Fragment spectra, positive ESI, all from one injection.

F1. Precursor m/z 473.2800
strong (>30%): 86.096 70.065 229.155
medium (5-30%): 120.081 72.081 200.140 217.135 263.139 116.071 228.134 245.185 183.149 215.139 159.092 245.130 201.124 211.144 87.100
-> Tentative composition C22H41N4O5S+. The call may need more than this one scan. Eluted at 2.8 min.
Peak formulas, by exact mass: 263.139 C14H19N2O3+; 245.185 C12H25N2O3+; 229.155 C11H21N2O3+; 228.134 C10H18N3O3+; 217.135 C13H17N2O+; 215.139 C10H19N2O3+; 211.144 C11H19N2O2+; 201.124 C9H17N2O3+; 200.140 C9H18N3O2+; 183.149 C10H19N2O+; 159.092 C10H11N2+; 120.081 C8H10N+; 116.071 C5H10NO2+; 86.096 C5H12N+; 72.081 C4H10N+; 70.065 C4H8N+

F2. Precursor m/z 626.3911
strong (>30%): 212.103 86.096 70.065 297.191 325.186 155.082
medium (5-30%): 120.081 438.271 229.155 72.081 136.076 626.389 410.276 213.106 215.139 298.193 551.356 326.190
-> Tentatively CCC(C)C(NC(=O)CNC(=O)C(CC(C)C)NC(=O)C1CCCN1)C(=O)NC(C(=O)NCC(=O)NCC(=O)O)C(C)CC or a related isomer (C29H51N7O8, [M+H]+). Eluted at 2.8 min.
Peak formulas, by exact mass: 626.389 precursor; 551.356 C27H47N6O6+ (loss of C2H5NO2); 229.155 C11H21N2O3+; 215.139 C10H19N2O3+; 212.103 C9H14N3O3+; 155.082 C7H11N2O2+; 136.076 C8H10NO+; 120.081 C8H10N+; 86.096 C5H12N+; 72.081 C4H10N+; 70.065 C4H8N+

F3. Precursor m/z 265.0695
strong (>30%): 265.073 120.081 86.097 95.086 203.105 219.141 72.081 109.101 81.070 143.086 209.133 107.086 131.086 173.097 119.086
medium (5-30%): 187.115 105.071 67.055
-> By mass alone: 131.086 C10H11+, 119.086 C9H11+, 109.101 C8H13+, 107.086 C8H11+, 105.071 C8H9+, 95.086 C7H11+, 86.097 C5H12N+, 81.070 C6H9+, 72.081 C4H10N+, 67.055 C5H7+. Eluted at 2.8 min.

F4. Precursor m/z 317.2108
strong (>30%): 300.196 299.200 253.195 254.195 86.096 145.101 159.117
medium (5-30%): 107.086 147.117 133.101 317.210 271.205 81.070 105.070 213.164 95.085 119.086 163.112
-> Losses from the precursor: H2O to 299.200, CH2O2 to 271.205, CH2O2 + H2O to 253.195. By mass alone: 147.117 C11H15+, 145.101 C11H13+, 133.101 C10H13+, 119.086 C9H11+, 107.086 C8H11+, 105.070 C8H9+, 95.085 C7H11+, 86.096 C5H12N+, 81.070 C6H9+. Eluted at 2.8 min.

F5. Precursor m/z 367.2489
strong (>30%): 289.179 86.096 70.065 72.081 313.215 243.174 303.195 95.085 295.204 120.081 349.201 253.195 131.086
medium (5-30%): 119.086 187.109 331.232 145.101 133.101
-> By mass alone: 145.101 C11H13+, 133.101 C10H13+, 131.086 C10H11+, 120.081 C8H10N+, 119.086 C9H11+, 95.085 C7H11+, 86.096 C5H12N+, 72.081 C4H10N+, 70.065 C4H8N+. Eluted at 2.8 min.

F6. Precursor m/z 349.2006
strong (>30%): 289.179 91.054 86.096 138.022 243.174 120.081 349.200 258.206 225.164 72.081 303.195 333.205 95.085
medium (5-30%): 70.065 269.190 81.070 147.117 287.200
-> Losses from the precursor: CH2O2 to 303.195, C2H4O2 to 289.179. By mass alone: 147.117 C11H15+, 120.081 C8H10N+, 95.085 C7H11+, 91.054 C7H7+, 86.096 C5H12N+, 81.070 C6H9+, 72.081 C4H10N+, 70.065 C4H8N+. Eluted at 2.9 min.

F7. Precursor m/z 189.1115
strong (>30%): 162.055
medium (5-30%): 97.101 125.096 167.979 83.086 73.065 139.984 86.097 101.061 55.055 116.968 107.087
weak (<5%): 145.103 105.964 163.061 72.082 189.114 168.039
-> C9H17O4+; most likely C9H16O4 as [M+H]+. No structure assigned. Some main peaks are unassigned, so the spectrum may be mixed. Eluted at 2.9 min.

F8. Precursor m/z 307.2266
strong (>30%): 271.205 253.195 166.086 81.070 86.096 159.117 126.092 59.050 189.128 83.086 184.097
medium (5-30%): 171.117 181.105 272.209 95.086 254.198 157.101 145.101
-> Losses from the precursor: 2 H2O to 271.205, 3 H2O to 253.195. By mass alone: 159.117 C12H15+, 145.101 C11H13+, 95.086 C7H11+, 86.096 C5H12N+, 83.086 C6H11+, 81.070 C6H9+, 59.050 C3H7O+. Eluted at 2.9 min.

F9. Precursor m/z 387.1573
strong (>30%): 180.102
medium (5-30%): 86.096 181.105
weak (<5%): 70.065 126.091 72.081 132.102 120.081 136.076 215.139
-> By mass alone: 86.096 C5H12N+. Ranked ion formulas (unconfirmed): C17H27N2O6S+ (97% of fragment height). Eluted at 2.9 min.

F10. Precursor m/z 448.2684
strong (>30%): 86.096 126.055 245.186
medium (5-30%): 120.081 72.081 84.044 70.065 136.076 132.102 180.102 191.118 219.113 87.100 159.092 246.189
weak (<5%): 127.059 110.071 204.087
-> By mass alone: 120.081 C8H10N+, 86.096 C5H12N+, 84.044 C4H6NO+, 72.081 C4H10N+, 70.065 C4H8N+. Eluted at 2.9 min.

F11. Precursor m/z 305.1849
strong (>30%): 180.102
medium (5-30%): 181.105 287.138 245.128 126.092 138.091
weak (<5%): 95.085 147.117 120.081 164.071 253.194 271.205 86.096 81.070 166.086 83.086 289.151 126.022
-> Composition C17H25N2O3+; not identified further. This scan alone may not settle the call. Eluted at 2.9 min.
Peak formulas, by exact mass: 245.128 C14H17N2O2+ (loss of C3H8O); 180.102 C10H14NO2+; 164.071 C9H10NO2+; 147.117 C11H15+; 138.091 C8H12NO+; 126.092 C7H12NO+; 120.081 C8H10N+; 95.085 C7H11+; 86.096 C5H12N+; 81.070 C6H9+

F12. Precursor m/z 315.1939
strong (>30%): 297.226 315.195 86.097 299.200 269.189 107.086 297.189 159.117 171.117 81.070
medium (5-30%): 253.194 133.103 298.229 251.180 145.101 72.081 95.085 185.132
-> Losses from the precursor: CH2O2 to 269.189, CH2O2 + H2O to 251.180. By mass alone: 159.117 C12H15+, 145.101 C11H13+, 107.086 C8H11+, 95.085 C7H11+, 86.097 C5H12N+, 81.070 C6H9+, 72.081 C4H10N+. Eluted at 2.9 min.

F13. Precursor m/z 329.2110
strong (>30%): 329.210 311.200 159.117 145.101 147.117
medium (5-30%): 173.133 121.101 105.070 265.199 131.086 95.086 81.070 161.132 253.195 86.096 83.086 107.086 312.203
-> Losses from the precursor: H2O to 311.200. By mass alone: 173.133 C13H17+, 159.117 C12H15+, 147.117 C11H15+, 145.101 C11H13+, 131.086 C10H11+, 121.101 C9H13+, 107.086 C8H11+, 105.070 C8H9+, 95.086 C7H11+, 86.096 C5H12N+, 83.086 C6H11+, 81.070 C6H9+. Eluted at 2.9 min.

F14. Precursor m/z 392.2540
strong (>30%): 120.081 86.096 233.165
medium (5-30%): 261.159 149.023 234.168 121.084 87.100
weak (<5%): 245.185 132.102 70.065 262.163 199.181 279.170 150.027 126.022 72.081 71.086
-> Tentatively Leu-Phe-Ile, CCC(C)C(NC(=O)C(Cc1ccccc1)NC(=O)C(N)CC(C)C)C(=O)O or a related isomer (C21H33N3O4, [M+H]+). Eluted at 2.9 min.
Peak formulas, by exact mass: 261.159 C15H21N2O2+; 245.185 C12H25N2O3+; 233.165 C14H21N2O+; 149.023 C8H5O3+; 132.102 C6H14NO2+; 120.081 C8H10N+; 86.096 C5H12N+
Structure candidates for C21H33N3O4 [M+H]+, most likely first: Ile-Phe-Ile, CCC(C)C(N)C(=O)NC(Cc1ccccc1)C(=O)NC(C(=O)O)C(C)CC 0.09; Leu-Phe-Ile, CCC(C)C(NC(=O)C(Cc1ccccc1)NC(=O)C(N)CC(C)C)C(=O)O 0.07; Leu-Phe-Leu, CC(C)CC(N)C(=O)NC(Cc1ccccc1)C(=O)NC(CC(C)C)C(=O)O 0.05; Ile-Phe-Leu, CCC(C)C(N)C(=O)NC(Cc1ccccc1)C(=O)NC(CC(C)C)C(=O)O 0.03; something else 0.76

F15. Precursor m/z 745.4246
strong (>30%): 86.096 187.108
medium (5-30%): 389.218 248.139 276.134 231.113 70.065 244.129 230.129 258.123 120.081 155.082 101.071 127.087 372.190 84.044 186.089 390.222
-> Tentative composition C36H57N8O9+. Class: Polypeptides. Eluted at 2.9 min.
Peak formulas, by exact mass: 276.134 C14H18N3O3+; 258.123 C14H16N3O2+; 248.139 C13H18N3O2+; 231.113 C13H15N2O2+; 230.129 C13H16N3O+; 187.108 C8H15N2O3+; 155.082 C7H11N2O2+; 127.087 C6H11N2O+; 120.081 C8H10N+; 101.071 C4H9N2O+; 86.096 C5H12N+; 84.044 C4H6NO+; 70.065 C4H8N+

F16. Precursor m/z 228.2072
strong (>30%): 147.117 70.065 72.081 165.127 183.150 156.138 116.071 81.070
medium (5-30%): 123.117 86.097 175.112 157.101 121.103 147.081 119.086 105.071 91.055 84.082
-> Tentative composition C12H26N3O+. The call may need more than this one scan. Eluted at 3.0 min.
Peak formulas, by exact mass: 183.150 C10H19N2O+ (loss of C2H7N); 156.138 C9H18NO+ (loss of C3H8N2); 123.117 C9H15+; 121.103 C9H13+; 119.086 C9H11+; 105.071 C8H9+; 91.055 C7H7+; 86.097 C5H12N+; 84.082 C5H10N+; 81.070 C6H9+; 72.081 C4H10N+; 70.065 C4H8N+

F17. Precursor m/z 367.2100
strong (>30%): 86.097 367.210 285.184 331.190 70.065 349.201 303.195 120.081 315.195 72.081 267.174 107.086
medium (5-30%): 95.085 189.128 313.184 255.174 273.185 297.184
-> Losses from the precursor: H2O to 349.201, 2 H2O to 331.190, CH2O2 + H2O to 303.195. By mass alone: 120.081 C8H10N+, 107.086 C8H11+, 95.085 C7H11+, 86.097 C5H12N+, 72.081 C4H10N+, 70.065 C4H8N+. Eluted at 3.0 min.

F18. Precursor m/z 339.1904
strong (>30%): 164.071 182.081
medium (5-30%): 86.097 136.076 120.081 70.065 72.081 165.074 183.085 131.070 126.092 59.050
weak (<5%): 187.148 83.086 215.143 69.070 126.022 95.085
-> By mass alone: 120.081 C8H10N+, 86.097 C5H12N+, 72.081 C4H10N+, 70.065 C4H8N+, 59.050 C3H7O+. Ranked ion formulas (unconfirmed): C17H27N2O5+ (95% of fragment height). Eluted at 3.0 min.

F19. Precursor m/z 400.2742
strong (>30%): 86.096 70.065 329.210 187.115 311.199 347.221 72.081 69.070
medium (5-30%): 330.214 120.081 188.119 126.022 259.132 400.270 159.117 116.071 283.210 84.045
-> By mass alone: 120.081 C8H10N+, 116.071 C5H10NO2+, 86.096 C5H12N+, 84.045 C4H6NO+, 72.081 C4H10N+, 70.065 C4H8N+, 69.070 C5H9+. Eluted at 3.0 min.

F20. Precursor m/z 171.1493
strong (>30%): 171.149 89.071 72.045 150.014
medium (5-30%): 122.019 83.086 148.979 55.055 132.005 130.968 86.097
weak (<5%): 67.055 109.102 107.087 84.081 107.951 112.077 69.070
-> Tentatively 3-Cyclohexyl-1,1-dimethylurea, CN(C)C(=O)NC1CCCCC1 (C9H18N2O, [M+H]+). Eluted at 3.0 min.
Peak formulas, by exact mass: 171.149 precursor; 109.102 C8H13+ (loss of CH6N2O); 107.087 C8H11+ (loss of CH8N2O); 89.071 C3H9N2O+ (loss of C6H10); 86.097 C5H12N+ (loss of C4H7NO); 84.081 C5H10N+ (loss of C4H9NO); 83.086 C6H11+ (loss of C3H8N2O); 72.045 C3H6NO+ (loss of C6H13N); 67.055 C5H7+; 55.055 C4H7+
Structure candidates for C9H18N2O [M+H]+, most likely first: 3-Cyclohexyl-1,1-dimethylurea, CN(C)C(=O)NC1CCCCC1 0.62; something else 0.38

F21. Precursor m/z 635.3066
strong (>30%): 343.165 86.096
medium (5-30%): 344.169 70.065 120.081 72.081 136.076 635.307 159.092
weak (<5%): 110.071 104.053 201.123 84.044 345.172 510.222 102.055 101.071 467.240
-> Tentative composition C34H43N4O8+. Eluted at 3.0 min.
Peak formulas, by exact mass: 635.307 precursor; 343.165 C19H23N2O4+; 159.092 C10H11N2+; 136.076 C8H10NO+; 120.081 C8H10N+; 110.071 C5H8N3+; 86.096 C5H12N+; 72.081 C4H10N+; 70.065 C4H8N+

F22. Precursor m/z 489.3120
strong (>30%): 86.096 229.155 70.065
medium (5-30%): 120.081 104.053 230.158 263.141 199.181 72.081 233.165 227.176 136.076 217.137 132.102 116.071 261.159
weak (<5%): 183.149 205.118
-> C26H41N4O5+; most likely C26H40N4O5 as [M+H]+. No structure assigned. This scan alone may not settle the call. Eluted at 3.0 min.
Peak formulas, by exact mass: 261.159 C15H21N2O2+; 233.165 C14H21N2O+; 229.155 C11H21N2O3+; 227.176 C12H23N2O2+; 205.118 C8H17N2O4+; 199.181 C11H23N2O+; 183.149 C10H19N2O+; 136.076 C8H10NO+; 132.102 C6H14NO2+; 120.081 C8H10N+; 116.071 C5H10NO2+; 86.096 C5H12N+; 72.081 C4H10N+; 70.065 C4H8N+
Structure candidates for C26H40N4O5 [M+H]+, most likely first: CCC(C)C(N)C(=O)NC(Cc1ccccc1)C(=O)NC(C(=O)N1CCCC1C(=O)O)C(C)CC (in silico) 0.07; CCC(C)C(N)C(=O)NC(Cc1ccccc1)C(=O)NC(CC(C)C)C(=O)N1CCCC1C(=O)O (in silico) 0.03; something else 0.90

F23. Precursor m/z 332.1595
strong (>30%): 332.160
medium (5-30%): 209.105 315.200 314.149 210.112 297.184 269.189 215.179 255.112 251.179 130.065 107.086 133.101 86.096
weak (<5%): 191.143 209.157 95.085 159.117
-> C17H22N3O4+; most likely C17H21N3O4 as [M+H]+. No structure assigned. This scan alone may not settle the call. Eluted at 3.0 min.
Peak formulas, by exact mass: 332.160 precursor; 314.149 C17H20N3O3+ (loss of H2O); 255.112 C15H15N2O2+ (loss of C2H7NO2); 210.112 C11H16NO3+; 191.143 C13H19O+; 159.117 C12H15+; 133.101 C10H13+; 130.065 C9H8N+; 107.086 C8H11+; 95.085 C7H11+; 86.096 C5H12N+
Structure candidates for C17H18N2O4 [M+NH4]+, most likely first: DMCM, CCc1c(C(=O)OC)ncc2[nH]c3cc(OC)c(OC)cc3c12 0.15; something else 0.85

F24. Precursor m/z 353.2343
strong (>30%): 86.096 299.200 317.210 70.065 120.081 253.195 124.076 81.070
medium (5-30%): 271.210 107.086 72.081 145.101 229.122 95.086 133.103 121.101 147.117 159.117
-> By mass alone: 159.117 C12H15+, 147.117 C11H15+, 145.101 C11H13+, 121.101 C9H13+, 120.081 C8H10N+, 107.086 C8H11+, 95.086 C7H11+, 86.096 C5H12N+, 81.070 C6H9+, 72.081 C4H10N+, 70.065 C4H8N+. Eluted at 3.0 min.

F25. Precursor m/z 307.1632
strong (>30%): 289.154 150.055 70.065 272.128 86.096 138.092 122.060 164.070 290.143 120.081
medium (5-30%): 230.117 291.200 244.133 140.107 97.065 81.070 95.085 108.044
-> Composition C16H23N2O4+; not identified further. This scan alone may not settle the call. Eluted at 3.0 min.
Peak formulas, by exact mass: 289.154 C16H21N2O3+ (loss of H2O); 272.128 C16H18NO3+ (loss of H2O + NH3); 244.133 C15H18NO2+ (loss of CH5NO2); 230.117 C14H16NO2+ (loss of C2H7NO2); 164.070 C9H10NO2+; 150.055 C8H8NO2+; 140.107 C8H14NO+; 138.092 C8H12NO+; 122.060 C7H8NO+; 120.081 C8H10N+; 108.044 C6H6NO+; 97.065 C6H9O+; 95.085 C7H11+; 86.096 C5H12N+; 81.070 C6H9+; 70.065 C4H8N+

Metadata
Sample origin: Mus musculus
Mass spectrometer: Q-Exactive
Preparation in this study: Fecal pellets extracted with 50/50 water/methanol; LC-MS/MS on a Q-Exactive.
Sample metadata: latitude and longitude as deposited: 32.84 N, 117.26 W; genotype: LDLR knockout; time: collection 2; setting: On counter; cage: 3; medium: high-fat diet; material: feces; extract: 50/50 water/methanol; dose: 8 weeks; treatment: room air control
Data set: Mouse Fecal Metabolites
MassIVE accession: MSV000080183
